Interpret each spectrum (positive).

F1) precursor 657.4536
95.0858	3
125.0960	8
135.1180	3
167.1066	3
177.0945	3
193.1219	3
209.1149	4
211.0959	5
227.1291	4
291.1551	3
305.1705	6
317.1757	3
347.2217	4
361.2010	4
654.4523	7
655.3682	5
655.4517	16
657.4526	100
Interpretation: Fragments with one fitting formula: 95.0858 C7H11+. Eluted at 9.1 min.

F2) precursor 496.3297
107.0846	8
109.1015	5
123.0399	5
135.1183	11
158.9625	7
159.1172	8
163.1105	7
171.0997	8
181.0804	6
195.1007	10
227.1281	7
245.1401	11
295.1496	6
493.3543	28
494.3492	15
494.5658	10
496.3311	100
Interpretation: Fragments with one fitting formula: 159.1172 C12H15+, 109.1015 C8H13+. Eluted at 9.1 min.

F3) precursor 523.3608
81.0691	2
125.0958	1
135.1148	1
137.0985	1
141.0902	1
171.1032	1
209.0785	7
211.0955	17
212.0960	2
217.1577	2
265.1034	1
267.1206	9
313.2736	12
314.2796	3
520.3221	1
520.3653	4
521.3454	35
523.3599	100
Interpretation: Ion formula C28H52NaO7+; adduct and structure open. Eluted at 9.1 min.

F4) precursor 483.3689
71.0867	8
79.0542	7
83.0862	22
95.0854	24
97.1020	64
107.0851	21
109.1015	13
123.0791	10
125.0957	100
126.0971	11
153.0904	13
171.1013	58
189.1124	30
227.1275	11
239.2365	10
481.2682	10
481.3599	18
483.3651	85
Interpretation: Fragments with one fitting formula: 109.1015 C8H13+, 95.0854 C7H11+, 79.0542 C6H7+. Eluted at 9.1 min.

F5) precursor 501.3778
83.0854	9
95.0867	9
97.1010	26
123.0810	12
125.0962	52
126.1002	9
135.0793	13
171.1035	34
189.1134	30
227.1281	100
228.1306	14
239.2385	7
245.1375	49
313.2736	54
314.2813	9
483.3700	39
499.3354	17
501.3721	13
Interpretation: Ion formula probably C28H53O7+. Eluted at 9.2 min.
Peak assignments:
- m/z 483.3700 C28H51O6+ loss of H2O
- m/z 313.2736 C19H37O3+
- m/z 227.1281 C12H19O4+
- m/z 189.1134 C9H17O4+
- m/z 123.0810 C8H11O+
- m/z 97.1010 C7H13+
- m/z 95.0867 C7H11+
- m/z 83.0854 C6H11+

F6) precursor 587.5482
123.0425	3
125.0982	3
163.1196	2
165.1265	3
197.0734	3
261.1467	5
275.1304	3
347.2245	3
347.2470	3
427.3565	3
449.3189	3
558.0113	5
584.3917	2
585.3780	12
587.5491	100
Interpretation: Ion formula C36H72N2NaO2+; adduct and structure open. Another ion of the same compound would help confirm this. Eluted at 9.2 min.

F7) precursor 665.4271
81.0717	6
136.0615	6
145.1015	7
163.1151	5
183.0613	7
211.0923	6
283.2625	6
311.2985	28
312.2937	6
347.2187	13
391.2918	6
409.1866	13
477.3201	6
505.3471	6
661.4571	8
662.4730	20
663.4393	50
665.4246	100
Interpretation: Fragments with one fitting formula: 145.1015 C11H13+, 136.0615 C5H6N5+. Eluted at 9.3 min.

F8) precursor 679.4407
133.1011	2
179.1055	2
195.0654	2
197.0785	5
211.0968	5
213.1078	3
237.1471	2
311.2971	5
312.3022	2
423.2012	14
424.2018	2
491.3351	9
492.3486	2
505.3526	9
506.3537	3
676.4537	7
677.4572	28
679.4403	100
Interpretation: Ion formula C36H64NaO10+; adduct and structure open. Eluted at 9.5 min.

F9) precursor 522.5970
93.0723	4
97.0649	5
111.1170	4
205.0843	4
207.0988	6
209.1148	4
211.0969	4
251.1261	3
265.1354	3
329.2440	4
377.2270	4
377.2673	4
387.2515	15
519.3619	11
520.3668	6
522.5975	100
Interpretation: Ion formula probably C36H76N+. This scan alone may not settle the call. Eluted at 9.5 min.

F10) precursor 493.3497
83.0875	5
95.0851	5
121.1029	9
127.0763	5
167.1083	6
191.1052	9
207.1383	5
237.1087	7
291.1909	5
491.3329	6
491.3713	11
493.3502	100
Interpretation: Ion formula probably C27H50NaO6+. Eluted at 9.5 min.

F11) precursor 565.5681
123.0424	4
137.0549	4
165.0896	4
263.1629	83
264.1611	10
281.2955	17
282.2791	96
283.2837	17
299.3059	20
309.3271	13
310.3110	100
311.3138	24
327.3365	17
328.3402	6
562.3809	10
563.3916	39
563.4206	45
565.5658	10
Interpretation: [M+H]+ of C36H72N2O2; a weak lead is N-[2-(hexadecanoylamino)ethyl]octadecanamide, CCCCCCCCCCCCCCCCCC(=O)NCCNC(=O)CCCCCCCCCCCCCCC or something close to it. This scan alone may not settle the call. Eluted at 9.6 min.
Peak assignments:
- m/z 565.5658 C36H73N2O2+ precursor
- m/z 327.3365 C20H43N2O+
- m/z 310.3110 C20H40NO+
- m/z 309.3271 C20H41N2+
- m/z 299.3059 C18H39N2O+
- m/z 282.2791 C18H36NO+
- m/z 281.2955 C18H37N2+
Ranked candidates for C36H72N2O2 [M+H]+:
- 0.69 N-[2-(hexadecanoylamino)ethyl]octadecanamide, CCCCCCCCCCCCCCCCCC(=O)NCCNC(=O)CCCCCCCCCCCCCCC
- 0.31 other

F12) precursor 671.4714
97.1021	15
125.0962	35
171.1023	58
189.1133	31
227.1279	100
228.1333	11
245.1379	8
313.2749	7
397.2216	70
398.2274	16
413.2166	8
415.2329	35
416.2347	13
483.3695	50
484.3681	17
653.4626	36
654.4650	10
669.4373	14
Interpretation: Ion formula probably C37H67O10+. Eluted at 9.6 min.
Peak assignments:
- m/z 653.4626 C37H65O9+ loss of H2O
- m/z 483.3695 C28H51O6+
- m/z 415.2329 C21H35O8+
- m/z 413.2166 C21H33O8+
- m/z 397.2216 C21H33O7+
- m/z 313.2749 C19H37O3+
- m/z 245.1379 C12H21O5+
- m/z 227.1279 C12H19O4+
- m/z 189.1133 C9H17O4+
- m/z 171.1023 C9H15O3+
- m/z 97.1021 C7H13+

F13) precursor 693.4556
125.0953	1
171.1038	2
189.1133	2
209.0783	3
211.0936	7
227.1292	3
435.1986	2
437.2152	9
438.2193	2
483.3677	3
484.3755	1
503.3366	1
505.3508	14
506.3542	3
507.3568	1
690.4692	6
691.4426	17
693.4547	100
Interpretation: Ion formula C37H66NaO10+; adduct and structure open. Likely class: Glycerolipids. Eluted at 9.6 min.
Peak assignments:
- m/z 693.4547 C37H66NaO10+ precursor
- m/z 505.3508 C28H50NaO6+
- m/z 503.3366 C28H48NaO6+
- m/z 437.2152 C21H34NaO8+
- m/z 435.1986 C21H32NaO8+
- m/z 211.0936 C9H16NaO4+
- m/z 209.0783 C9H14NaO4+
- m/z 189.1133 C9H17O4+

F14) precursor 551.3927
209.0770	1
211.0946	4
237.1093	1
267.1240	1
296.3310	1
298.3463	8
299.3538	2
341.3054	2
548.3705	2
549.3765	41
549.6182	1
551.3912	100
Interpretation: Ion formula probably C30H56NaO7+. Eluted at 9.7 min.

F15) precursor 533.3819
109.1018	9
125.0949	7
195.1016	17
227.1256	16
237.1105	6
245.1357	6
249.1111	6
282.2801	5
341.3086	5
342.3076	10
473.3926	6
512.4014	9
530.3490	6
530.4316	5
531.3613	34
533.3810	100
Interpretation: Ion formula probably C30H54NaO6+. Another ion of the same compound would help confirm this. Eluted at 9.7 min.

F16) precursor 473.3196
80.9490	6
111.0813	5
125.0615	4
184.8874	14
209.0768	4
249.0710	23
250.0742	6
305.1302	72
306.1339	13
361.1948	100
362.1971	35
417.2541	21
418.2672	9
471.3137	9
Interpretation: Likely formula C29H45O3P ([M+H]+, ion C29H46O3P+). Eluted at 9.9 min.

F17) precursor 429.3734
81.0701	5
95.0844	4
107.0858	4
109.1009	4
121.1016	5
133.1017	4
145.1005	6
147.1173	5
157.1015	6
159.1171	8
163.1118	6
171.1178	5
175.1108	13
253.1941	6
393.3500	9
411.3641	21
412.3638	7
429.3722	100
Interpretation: Ion formula C29H49O2+; adduct and structure open. Eluted at 10.0 min.

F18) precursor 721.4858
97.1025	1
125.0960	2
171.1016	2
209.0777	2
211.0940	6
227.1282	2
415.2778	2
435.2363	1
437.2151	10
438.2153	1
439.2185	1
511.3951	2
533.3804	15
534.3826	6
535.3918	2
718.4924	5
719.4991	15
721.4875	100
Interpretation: Ion formula probably C39H70NaO10+. This scan alone may not settle the call. Eluted at 10.0 min.

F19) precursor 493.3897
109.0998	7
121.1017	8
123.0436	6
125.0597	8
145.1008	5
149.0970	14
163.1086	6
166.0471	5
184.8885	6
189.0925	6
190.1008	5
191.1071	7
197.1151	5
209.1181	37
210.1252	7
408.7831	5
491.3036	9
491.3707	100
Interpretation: Fragments with one fitting formula: 125.0597 C7H9O2+, 121.1017 C9H13+. Eluted at 10.0 min.

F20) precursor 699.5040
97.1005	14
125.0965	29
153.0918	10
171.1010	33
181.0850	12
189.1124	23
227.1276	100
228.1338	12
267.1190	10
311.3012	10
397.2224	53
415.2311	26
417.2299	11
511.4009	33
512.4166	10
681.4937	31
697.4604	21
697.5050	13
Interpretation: Ion formula probably C39H71O10+. Eluted at 10.0 min.
Peak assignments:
- m/z 681.4937 C39H69O9+ loss of H2O
- m/z 511.4009 C30H55O6+
- m/z 397.2224 C21H33O7+
- m/z 227.1276 C12H19O4+
- m/z 189.1124 C9H17O4+
- m/z 171.1010 C9H15O3+
- m/z 153.0918 C9H13O2+
- m/z 97.1005 C7H13+

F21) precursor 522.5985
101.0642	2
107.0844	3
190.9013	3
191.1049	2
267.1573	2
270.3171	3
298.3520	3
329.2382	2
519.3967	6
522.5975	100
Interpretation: Ion formula probably C36H76N+. This scan alone may not settle the call. Eluted at 10.1 min.

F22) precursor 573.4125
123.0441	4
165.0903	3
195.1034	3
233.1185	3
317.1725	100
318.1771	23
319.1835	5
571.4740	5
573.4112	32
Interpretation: Likely formula C33H58O6 ([M+Na]+, ion C33H58NaO6+). Eluted at 10.2 min.
Peak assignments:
- m/z 573.4112 C33H58NaO6+ precursor
- m/z 317.1725 C17H26NaO4+

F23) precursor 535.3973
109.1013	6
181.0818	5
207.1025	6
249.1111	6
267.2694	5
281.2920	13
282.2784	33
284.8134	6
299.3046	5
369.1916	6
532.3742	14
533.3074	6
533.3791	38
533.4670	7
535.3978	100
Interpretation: Ion formula probably C30H56NaO6+. Another ion of the same compound would help confirm this. Eluted at 10.3 min.

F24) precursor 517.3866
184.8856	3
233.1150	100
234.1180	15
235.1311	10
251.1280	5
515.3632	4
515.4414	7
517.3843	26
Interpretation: Likely formula C30H54O5 ([M+Na]+, ion C30H54NaO5+). Eluted at 10.3 min.
Peak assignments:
- m/z 517.3843 C30H54NaO5+ precursor
- m/z 251.1280 C14H19O4+
- m/z 235.1311 C12H20NaO3+
- m/z 233.1150 C12H18NaO3+

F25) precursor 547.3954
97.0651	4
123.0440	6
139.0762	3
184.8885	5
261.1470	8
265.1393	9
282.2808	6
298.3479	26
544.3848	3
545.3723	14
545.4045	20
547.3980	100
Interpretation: Fragments with one fitting formula: 123.0440 C7H7O2+, 97.0651 C6H9O+. Eluted at 10.3 min.

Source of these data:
Organism: Homo sapiens
Mass spectrometer: maXis
Preparation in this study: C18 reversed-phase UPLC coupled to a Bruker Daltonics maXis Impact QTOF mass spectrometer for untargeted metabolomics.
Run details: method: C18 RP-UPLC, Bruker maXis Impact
Study: ONR Fecal match - ONR Plasma match
MassIVE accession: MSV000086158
